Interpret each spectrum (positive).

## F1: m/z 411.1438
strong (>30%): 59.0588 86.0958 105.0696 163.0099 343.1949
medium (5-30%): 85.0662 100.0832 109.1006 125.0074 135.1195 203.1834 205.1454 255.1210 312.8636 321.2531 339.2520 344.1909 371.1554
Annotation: Low-mass fragments fit 109.1006 C8H13+, 105.0696 C8H9+, 86.0958 C5H12N+. Eluted at 111 s.

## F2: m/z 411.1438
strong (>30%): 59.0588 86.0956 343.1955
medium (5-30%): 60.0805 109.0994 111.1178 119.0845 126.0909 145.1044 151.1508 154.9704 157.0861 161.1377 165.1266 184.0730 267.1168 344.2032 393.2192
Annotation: Low-mass fragments fit 157.0861 C8H13O3+, 119.0845 C9H11+, 86.0956 C5H12N+, 60.0805 C3H10N+. Eluted at 108 s.

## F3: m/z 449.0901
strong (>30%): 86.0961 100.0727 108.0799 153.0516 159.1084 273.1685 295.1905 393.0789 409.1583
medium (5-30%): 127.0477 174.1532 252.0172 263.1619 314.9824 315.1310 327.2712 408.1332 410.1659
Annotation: Low-mass fragments fit 108.0799 C7H10N+, 86.0961 C5H12N+. Eluted at 121 s.

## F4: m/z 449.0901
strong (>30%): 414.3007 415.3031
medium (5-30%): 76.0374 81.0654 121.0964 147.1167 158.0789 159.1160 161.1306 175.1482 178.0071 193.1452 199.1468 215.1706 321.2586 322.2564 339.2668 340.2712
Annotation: Low-mass fragments fit 159.1160 C12H15+, 147.1167 C11H15+, 121.0964 C4H13N2O2+. Eluted at 138 s.

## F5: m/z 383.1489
strong (>30%): 105.0702 [C8H9+]
medium (5-30%): 59.0597 71.0857 [C5H11+] 72.0474 86.0599 97.0632 97.1010 [C7H13+] 99.0445 [C5H7O2+] 105.1251 113.0604 [C6H9O2+] 133.0961 162.0731 183.0610 184.0687 204.0881 365.1426 369.2666
weak (<5%): 141.0836
Annotation: Tentative composition C22H23O6+. Confidence 0.81. Eluted at 130 s.

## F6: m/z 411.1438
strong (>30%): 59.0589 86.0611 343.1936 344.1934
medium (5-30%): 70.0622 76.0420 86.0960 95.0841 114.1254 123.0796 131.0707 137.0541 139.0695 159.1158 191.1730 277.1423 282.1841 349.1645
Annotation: Low-mass fragments fit 159.1158 C12H15+, 131.0707 C6H11O3+, 86.0960 C5H12N+. Eluted at 122 s.

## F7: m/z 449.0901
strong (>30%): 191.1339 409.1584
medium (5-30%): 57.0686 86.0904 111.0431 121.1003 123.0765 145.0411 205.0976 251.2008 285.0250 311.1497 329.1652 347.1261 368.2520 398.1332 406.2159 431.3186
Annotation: Low-mass fragments fit 121.1003 C9H13+. Eluted at 124 s.

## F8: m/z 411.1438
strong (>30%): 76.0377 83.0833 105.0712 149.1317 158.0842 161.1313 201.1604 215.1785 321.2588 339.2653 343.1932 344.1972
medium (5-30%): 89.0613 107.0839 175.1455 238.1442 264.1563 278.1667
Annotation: Low-mass fragments fit 161.1313 C12H17+, 149.1317 C11H17+. Eluted at 115 s.

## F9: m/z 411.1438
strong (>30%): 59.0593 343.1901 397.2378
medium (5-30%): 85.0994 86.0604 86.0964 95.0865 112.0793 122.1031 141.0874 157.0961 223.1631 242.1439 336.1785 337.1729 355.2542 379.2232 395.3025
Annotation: Low-mass fragments fit 86.0964 C5H12N+, 86.0604 C4H8NO+, 59.0593 C2H7N2+. Eluted at 97 s.

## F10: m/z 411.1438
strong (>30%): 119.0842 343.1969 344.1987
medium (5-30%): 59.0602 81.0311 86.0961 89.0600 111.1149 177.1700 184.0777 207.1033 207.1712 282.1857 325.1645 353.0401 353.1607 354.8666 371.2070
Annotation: Low-mass fragments fit 89.0600 C4H9O2+, 86.0961 C5H12N+, 59.0602 C2H7N2+. Eluted at 129 s.

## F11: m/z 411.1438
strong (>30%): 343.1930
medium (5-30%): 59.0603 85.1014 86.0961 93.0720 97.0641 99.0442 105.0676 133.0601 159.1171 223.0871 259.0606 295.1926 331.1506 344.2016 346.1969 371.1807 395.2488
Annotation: Low-mass fragments fit 159.1171 C12H15+, 99.0442 C5H7O2+, 86.0961 C5H12N+, 85.1014 C6H13+, 59.0603 C2H7N2+. Eluted at 125 s.

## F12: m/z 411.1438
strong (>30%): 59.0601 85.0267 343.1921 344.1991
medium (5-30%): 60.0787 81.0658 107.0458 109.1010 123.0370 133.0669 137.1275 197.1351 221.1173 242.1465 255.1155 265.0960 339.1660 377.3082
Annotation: Low-mass fragments fit 109.1010 C8H13+, 59.0601 C2H7N2+. Eluted at 104 s.

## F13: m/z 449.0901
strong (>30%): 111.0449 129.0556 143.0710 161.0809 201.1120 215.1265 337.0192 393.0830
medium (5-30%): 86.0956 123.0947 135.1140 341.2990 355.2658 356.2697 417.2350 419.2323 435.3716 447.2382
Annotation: Low-mass fragments fit 86.0956 C5H12N+. Eluted at 100 s.

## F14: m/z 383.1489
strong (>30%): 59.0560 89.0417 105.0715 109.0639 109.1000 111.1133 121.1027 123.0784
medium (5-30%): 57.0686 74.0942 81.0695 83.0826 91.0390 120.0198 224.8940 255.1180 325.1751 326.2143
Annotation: Tentative composition C22H23O6+. This scan alone may not settle the call. Much of the strong signal is not assigned to this ion. Eluted at 137 s.

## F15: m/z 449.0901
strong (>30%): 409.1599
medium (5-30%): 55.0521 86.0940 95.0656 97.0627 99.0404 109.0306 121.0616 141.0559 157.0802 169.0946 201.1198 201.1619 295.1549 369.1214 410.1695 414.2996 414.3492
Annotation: Neutral losses: HPO3 to 369.1214. Eluted at 114 s.

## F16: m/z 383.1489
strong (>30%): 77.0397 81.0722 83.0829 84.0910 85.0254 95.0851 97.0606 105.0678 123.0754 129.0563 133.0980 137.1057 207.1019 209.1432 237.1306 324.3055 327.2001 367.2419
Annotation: Tentative composition C22H23O6+. This scan alone may not settle the call. Much of the strong signal is not assigned to this ion. Eluted at 102 s.

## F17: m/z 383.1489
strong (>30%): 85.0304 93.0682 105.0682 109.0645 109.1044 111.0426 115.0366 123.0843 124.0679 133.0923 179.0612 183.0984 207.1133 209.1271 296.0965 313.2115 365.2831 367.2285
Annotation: Tentative composition C22H23O6+. This scan alone may not settle the call. Much of the strong signal is not assigned to this ion. Eluted at 99 s.

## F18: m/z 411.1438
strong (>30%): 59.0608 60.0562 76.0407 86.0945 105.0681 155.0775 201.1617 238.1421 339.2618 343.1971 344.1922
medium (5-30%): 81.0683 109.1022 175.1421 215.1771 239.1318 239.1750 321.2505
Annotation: Low-mass fragments fit 59.0608 C2H7N2+. Eluted at 118 s.

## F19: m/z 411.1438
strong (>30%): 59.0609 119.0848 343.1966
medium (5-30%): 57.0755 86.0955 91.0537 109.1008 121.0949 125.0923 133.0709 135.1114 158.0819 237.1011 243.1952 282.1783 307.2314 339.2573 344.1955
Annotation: Low-mass fragments fit 119.0848 C9H11+, 109.1008 C8H13+, 91.0537 C7H7+, 86.0955 C5H12N+, 59.0609 C2H7N2+. Eluted at 136 s.

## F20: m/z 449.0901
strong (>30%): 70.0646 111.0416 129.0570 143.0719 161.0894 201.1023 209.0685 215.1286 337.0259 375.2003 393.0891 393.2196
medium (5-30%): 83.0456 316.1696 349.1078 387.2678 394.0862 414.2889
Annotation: Low-mass fragments fit 70.0646 C4H8N+. Eluted at 103 s.

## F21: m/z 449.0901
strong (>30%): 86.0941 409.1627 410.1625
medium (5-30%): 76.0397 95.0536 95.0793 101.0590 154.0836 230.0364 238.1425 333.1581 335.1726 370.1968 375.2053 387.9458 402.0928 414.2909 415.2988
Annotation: Low-mass fragments fit 76.0397 C2H6NO2+. Eluted at 117 s.

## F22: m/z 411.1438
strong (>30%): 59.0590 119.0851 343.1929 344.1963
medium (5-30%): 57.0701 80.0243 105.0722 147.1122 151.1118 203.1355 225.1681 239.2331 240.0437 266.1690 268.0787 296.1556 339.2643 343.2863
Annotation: Tentative composition C23H23O7+. Much of the strong signal is not assigned to this ion. Eluted at 132 s.

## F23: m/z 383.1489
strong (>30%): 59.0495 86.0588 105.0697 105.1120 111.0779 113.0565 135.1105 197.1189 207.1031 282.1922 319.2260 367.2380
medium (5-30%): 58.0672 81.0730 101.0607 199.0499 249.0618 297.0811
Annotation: Tentative composition C22H23O6+. This scan alone may not settle the call. Much of the strong signal is not assigned to this ion. Eluted at 106 s.

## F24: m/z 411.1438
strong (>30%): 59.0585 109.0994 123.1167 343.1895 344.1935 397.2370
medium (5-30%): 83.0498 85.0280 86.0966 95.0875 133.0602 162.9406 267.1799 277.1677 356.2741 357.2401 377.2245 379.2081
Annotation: Low-mass fragments fit 123.1167 C9H15+, 86.0966 C5H12N+, 85.0280 C4H5O2+, 83.0498 C5H7O+. Eluted at 101 s.

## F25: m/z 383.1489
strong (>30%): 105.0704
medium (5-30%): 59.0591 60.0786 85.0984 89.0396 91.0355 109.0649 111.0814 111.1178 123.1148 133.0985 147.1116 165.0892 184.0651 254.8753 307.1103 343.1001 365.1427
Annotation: Tentative composition C22H23O6+. Much of the strong signal is not assigned to this ion. Eluted at 134 s.

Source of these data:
Organism: Homo sapiens
MS platform: 6520 Quadrupole Time-of-Flight LC/MS
Study design: In vitro metabolism of curcumin by human liver microsomes, analysed by LC-MS to detect curcumin metabolites.
Preparation in this study: Curcumin incubated with human liver microsomes in vitro; analysed by LC-QTOF MS on an Agilent 6520.
Setting: in vitro incubation
Material: human liver microsomes
Treatment: curcumin
Study: curcumin metabolite by human liver microsomes in vitro
